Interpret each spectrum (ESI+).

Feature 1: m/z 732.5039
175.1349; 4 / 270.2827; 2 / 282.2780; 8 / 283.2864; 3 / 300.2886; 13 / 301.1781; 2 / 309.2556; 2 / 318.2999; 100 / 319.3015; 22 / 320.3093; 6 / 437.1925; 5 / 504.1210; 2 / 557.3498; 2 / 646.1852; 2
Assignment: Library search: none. Tentative formulas, best first: C42H70NO9+ (score 0.29, explains 77%). It comes off at 6.2 min.

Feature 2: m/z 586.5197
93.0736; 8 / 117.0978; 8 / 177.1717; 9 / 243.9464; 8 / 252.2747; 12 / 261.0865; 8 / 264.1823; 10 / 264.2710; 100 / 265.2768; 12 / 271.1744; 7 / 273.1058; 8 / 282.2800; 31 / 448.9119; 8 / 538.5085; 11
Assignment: Best ion formula, uncertain: C38H68NO3+. It comes off at 11.5 min.

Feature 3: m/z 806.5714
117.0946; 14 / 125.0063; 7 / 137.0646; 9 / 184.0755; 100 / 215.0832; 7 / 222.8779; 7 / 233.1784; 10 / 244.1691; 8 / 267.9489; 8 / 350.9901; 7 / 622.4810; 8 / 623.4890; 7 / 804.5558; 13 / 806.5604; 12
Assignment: Probably PC 38:6, C46H80NO8P, as [M+H]+. (p = 0.75). It comes off at 10.5 min.
Fragment ions: 184.0755 C12H10NO+ | 215.0832 C10H16O3P+ | 233.1784 C15H23NO+• | 244.1691 C16H22NO+

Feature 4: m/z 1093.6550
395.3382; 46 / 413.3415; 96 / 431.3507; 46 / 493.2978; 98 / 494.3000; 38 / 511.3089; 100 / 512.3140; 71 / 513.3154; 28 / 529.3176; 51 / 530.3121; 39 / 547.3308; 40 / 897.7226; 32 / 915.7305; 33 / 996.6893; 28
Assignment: Best ion formula, uncertain: C56H101O16S2+. Another ion of the same compound would help confirm this. (p = 0.84). It comes off at 5.6 min.
Fragment ions: 413.3415 C28H45O2+ | 431.3507 C28H47O3+ | 897.7226 C53H101O8S+ | 996.6893 C56H100O12S+•

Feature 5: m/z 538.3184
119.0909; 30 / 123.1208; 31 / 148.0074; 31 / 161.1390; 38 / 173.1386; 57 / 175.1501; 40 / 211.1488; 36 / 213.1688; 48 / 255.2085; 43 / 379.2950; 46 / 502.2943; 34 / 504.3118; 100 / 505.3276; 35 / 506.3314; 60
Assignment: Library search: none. No formula scored well. Small ions: 173.1386 C7H17N4O+, 161.1390 C6H17N4O+. It comes off at 5.9 min.

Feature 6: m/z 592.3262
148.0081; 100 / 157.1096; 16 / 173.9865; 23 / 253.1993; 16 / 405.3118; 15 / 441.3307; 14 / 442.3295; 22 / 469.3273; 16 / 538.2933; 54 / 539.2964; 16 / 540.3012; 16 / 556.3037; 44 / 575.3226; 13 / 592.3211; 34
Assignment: Best ion formula, uncertain: C30H51NNaO7S+. Likely class: Steroids and steroid derivatives. (p = 0.80). It comes off at 5.4 min.
Fragment ions: 173.9865 C5H4NO4S+ | 253.1993 C16H29S+ | 405.3118 C27H42NaO+ | 469.3273 C28H46NaO4+ | 540.3012 C28H46NO7S+ (C2H5Na lost) | 575.3226 C30H50NNaO6S+• | 592.3211 C30H51NNaO7S+ (precursor)

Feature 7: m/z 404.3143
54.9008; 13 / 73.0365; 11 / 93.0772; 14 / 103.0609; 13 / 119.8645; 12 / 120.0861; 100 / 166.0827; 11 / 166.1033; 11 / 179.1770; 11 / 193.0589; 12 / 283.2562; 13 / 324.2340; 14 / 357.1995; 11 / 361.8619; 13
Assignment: Composition C25H42NO3+; not identified further. This scan alone may not settle the call. Some main peaks are unassigned, so the spectrum may be mixed. It comes off at 8.9 min.

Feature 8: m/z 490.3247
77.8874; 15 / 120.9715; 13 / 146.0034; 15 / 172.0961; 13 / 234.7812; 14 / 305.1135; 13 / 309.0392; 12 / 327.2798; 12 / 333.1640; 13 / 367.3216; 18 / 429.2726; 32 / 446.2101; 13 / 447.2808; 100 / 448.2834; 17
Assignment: Best ion formula, uncertain: C23H50NNaO6P+. This scan alone may not settle the call. It comes off at 7.6 min.

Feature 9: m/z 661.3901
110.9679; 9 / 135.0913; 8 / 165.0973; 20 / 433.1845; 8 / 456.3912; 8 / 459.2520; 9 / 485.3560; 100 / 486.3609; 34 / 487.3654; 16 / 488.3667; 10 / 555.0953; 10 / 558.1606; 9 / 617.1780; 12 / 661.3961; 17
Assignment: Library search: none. No formula scored well. Precursor loses C6H8O6 to 485.3560. Small ions: 135.0913 C8H11N2+. It comes off at 6.9 min.

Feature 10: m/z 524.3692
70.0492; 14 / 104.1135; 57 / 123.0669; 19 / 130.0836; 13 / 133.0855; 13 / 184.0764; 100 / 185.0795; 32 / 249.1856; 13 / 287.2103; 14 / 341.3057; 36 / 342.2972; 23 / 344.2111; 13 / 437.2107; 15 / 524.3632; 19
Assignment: Best ion formula, uncertain: C26H55NO7P+. It comes off at 8.0 min.

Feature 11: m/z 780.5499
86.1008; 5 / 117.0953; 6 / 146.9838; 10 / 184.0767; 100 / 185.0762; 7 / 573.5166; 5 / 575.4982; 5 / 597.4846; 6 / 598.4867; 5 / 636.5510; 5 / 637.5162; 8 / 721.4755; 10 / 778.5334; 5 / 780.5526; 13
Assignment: Ion C44H79NO8P+, likely [M+H]+ of C44H78NO8P; structure open. Likely class: Glycerophospholipids. (p = 0.84). It comes off at 10.5 min.
Fragment ions: 146.9838 C4H4O4P+ | 184.0767 C12H10NO+ | 636.5510 C39H75NO3P+ | 780.5526 C44H79NO8P+ (precursor)

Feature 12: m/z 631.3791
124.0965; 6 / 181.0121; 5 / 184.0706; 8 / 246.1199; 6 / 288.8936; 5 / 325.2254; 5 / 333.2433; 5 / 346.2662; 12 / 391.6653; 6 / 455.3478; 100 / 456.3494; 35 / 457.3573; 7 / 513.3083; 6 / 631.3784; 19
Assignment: Best ion formula, uncertain: C34H56NaO9+. (p = 0.55). It comes off at 7.6 min.
Fragment ions: 181.0121 C8H5O5+ | 333.2433 C21H33O3+ | 346.2662 C26H34+• | 455.3478 C28H48NaO3+ | 513.3083 C27H45O9+ | 631.3784 C34H56NaO9+ (precursor)

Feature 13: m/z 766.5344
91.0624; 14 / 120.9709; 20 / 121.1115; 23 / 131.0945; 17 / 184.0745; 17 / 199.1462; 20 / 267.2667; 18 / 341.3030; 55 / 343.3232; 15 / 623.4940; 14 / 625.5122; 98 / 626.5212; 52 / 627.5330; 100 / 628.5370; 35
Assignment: Best ion formula, uncertain: C43H77NO8P+. Likely class: Glycerophospholipids. (p = 0.81). It comes off at 10.8 min.
Fragment ions: 267.2667 C18H35O+ | 341.3030 C21H41O3+ | 343.3232 C24H41N+• | 627.5330 C41H71O4+

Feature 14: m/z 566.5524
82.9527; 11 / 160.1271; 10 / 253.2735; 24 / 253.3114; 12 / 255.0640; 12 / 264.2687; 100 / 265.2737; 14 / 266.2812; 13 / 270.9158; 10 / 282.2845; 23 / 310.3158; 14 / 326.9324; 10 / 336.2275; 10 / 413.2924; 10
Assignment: A weak lead: Cer 36:1;O2, C36H71NO3, [M+H]+. Some main peaks are unassigned, so the spectrum may be mixed. It comes off at 11.5 min.

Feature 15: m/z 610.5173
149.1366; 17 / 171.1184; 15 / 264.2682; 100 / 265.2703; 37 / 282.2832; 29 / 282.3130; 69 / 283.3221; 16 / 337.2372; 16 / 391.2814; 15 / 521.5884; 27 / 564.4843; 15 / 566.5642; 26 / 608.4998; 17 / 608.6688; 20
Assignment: Best ion formula, uncertain: C40H68NO3+. Some main peaks are unassigned, so the spectrum may be mixed. It comes off at 11.2 min.

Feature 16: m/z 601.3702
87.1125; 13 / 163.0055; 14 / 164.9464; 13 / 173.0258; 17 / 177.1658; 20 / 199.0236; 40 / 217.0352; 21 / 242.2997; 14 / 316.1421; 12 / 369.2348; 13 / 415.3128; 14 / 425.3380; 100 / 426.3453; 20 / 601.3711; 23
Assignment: Best ion formula, uncertain: C33H54NaO8+. (p = 0.83). It comes off at 7.1 min.
Fragment ions: 199.0236 C8H7O6+ | 217.0352 C8H9O7+ | 425.3380 C27H46NaO2+ | 426.3453 C27H47NaO2+• | 601.3711 C33H54NaO8+ (precursor)

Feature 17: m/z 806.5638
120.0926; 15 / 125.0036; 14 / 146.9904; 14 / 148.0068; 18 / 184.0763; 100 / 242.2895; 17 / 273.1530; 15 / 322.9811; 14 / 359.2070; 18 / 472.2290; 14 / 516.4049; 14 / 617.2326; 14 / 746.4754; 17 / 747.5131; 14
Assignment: Composition C46H81NO8P+; not identified further. This scan alone may not settle the call. It comes off at 11.0 min.

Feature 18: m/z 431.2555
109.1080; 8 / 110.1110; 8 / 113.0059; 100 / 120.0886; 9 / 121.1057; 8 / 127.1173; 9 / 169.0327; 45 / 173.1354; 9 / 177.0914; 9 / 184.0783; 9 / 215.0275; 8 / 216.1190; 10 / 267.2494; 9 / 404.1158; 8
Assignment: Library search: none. No formula scored well. It comes off at 7.3 min.

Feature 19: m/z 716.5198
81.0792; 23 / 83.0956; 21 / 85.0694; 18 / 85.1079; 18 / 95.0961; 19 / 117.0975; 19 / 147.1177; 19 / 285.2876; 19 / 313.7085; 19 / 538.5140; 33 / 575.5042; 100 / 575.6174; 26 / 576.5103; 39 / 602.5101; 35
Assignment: Best ion formula, uncertain: C39H75NO8P+. It comes off at 11.2 min.

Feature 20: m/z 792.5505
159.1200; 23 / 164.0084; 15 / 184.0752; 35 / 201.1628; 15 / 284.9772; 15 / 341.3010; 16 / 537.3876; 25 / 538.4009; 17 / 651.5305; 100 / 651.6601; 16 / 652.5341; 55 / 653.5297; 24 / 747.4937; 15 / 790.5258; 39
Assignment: Best ion formula, uncertain: C45H79NO8P+. It comes off at 13.1 min.

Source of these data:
Species: Mus musculus
Instrument: maXis
Study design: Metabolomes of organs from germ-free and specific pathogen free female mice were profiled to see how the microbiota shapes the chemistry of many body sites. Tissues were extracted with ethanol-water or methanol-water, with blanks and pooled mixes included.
Run details: method: extraction ethanol-water (9:1); C18 positive ESI; health: healthy; genotype: germ free; sex: female; extract: ethanol-water (9:1)
Title: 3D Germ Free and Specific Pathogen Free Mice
Tags: mouse
Repository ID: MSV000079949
